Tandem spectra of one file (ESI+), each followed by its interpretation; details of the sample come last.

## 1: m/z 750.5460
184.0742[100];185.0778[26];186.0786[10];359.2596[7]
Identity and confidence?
Ion formula probably C43H77NO7P+. (p = 0.82). Observed at 21.0 min.
Fragment ions: m/z 184.0742 C5H15NO4P+; m/z 359.2596 C23H35O3+

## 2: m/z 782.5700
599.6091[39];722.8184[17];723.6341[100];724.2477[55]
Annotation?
Ion formula C42H82NNaO8P+; adduct and structure open. A better scan would help confirm this. Some main peaks are unassigned, so the spectrum may be mixed. Observed at 21.0 min.

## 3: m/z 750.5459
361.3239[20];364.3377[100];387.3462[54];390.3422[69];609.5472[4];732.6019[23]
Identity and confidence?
Ion formula probably C43H77NO7P+. A better scan would help confirm this. Observed at 20.5 min.

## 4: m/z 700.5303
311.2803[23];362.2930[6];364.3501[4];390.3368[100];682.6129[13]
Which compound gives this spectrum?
Ion formula C39H75NO7P+; adduct and structure open. A better scan would help confirm this. Observed at 20.5 min.

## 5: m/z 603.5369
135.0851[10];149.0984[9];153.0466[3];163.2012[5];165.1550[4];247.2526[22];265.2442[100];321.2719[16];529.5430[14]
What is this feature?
Ion formula probably C39H71O4+. A better scan would help confirm this. Some main peaks are unassigned, so the spectrum may be mixed. Observed at 21.3 min.

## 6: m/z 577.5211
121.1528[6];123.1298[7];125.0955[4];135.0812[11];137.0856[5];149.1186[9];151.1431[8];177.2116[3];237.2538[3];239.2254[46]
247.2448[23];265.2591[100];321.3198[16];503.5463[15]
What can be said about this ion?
Ion formula probably C37H69O4+. Some main peaks are unassigned, so the spectrum may be mixed. Observed at 21.0 min.

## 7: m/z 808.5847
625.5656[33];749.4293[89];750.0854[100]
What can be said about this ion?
Ion formula C44H84NNaO8P+; adduct and structure open. A better scan would help confirm this. Some main peaks are unassigned, so the spectrum may be mixed. Observed at 20.9 min.

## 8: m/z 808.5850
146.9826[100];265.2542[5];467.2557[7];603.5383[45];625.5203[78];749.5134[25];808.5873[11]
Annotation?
Ion formula C44H84NNaO8P+; adduct and structure open. Likely class: Glycerophospholipids. (p = 0.95). Observed at 20.7 min.
Fragment ions: m/z 146.9826 C2H5NaO4P+; m/z 265.2542 C18H33O+; m/z 467.2557 C23H41NaO6P+; m/z 603.5383 C39H71O4+; m/z 749.5134 C41H75NaO8P+ (loss of C3H9N); m/z 808.5873 C44H84NNaO8P+ precursor

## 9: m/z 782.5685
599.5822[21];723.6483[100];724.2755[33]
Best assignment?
Ion formula C42H82NNaO8P+; adduct and structure open. A better scan would help confirm this. Some main peaks are unassigned, so the spectrum may be mixed. Observed at 20.6 min.

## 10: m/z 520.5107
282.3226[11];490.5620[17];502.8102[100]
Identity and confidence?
Ion formula C34H66NO2+; adduct and structure open. A better scan would help confirm this. Some main peaks are unassigned, so the spectrum may be mixed. Observed at 20.9 min.

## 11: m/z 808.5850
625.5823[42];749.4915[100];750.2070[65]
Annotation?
Ion formula probably C44H84NNaO8P+. A better scan would help confirm this. Observed at 20.7 min.

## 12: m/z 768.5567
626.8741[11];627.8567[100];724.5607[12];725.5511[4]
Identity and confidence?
Ion formula probably C43H79NO8P+. A better scan would help confirm this. Some main peaks are unassigned, so the spectrum may be mixed. Observed at 21.2 min.

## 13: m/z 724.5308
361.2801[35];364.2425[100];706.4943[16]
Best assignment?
Ion formula probably C41H75NO7P+. Likely class: Glycerophospholipids. (p = 0.83). Observed at 20.4 min.
Fragment ions: m/z 706.4943 C41H71O7P+•

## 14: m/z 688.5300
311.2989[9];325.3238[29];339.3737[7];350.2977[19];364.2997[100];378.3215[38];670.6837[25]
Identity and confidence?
Likely formula C38H74NO7P ([M+H]+, ion C38H75NO7P+). Likely class: Glycerophospholipids. A better scan would help confirm this. (p = 0.93). Observed at 21.2 min.
Fragment ions: m/z 364.2997 C19H43NO3P+

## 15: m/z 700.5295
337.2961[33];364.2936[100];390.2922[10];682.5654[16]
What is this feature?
Ion formula C39H75NO7P+; adduct and structure open. A better scan would help confirm this. Observed at 20.7 min.

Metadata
Source: Homo sapiens
MS platform: LTQ Orbitrap Velos
Study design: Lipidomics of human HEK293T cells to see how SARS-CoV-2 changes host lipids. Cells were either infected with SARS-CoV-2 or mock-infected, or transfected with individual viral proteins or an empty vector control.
Material: cells
Treatment: viral protein orf8 plasmid
Strain: HEK293T
Time: 48 h
Dataset: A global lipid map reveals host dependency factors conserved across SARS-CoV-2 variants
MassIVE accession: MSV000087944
